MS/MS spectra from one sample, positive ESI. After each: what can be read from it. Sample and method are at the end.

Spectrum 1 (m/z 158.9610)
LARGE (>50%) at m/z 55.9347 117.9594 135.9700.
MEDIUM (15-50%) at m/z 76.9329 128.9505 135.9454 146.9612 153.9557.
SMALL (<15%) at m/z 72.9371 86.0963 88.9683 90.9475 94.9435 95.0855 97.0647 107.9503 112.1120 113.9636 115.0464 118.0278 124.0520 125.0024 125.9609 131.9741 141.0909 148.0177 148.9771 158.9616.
Likely inorganic or metal-containing ion. Retention time: 736 s.

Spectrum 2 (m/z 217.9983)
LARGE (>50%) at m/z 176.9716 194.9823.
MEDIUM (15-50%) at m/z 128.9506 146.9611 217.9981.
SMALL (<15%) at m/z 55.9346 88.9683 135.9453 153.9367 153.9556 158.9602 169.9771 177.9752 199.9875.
Likely inorganic or metal-containing ion. Retention time: 737 s.

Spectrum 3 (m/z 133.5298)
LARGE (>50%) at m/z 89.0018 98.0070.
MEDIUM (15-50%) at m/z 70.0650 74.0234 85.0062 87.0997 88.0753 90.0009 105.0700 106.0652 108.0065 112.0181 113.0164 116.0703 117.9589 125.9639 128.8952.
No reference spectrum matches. No formula scored well. Retention time: 737 s.

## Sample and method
MS platform: Q Exactive
Method: C18 positive ESI Q Exactive Plus
Run type: blank
Title: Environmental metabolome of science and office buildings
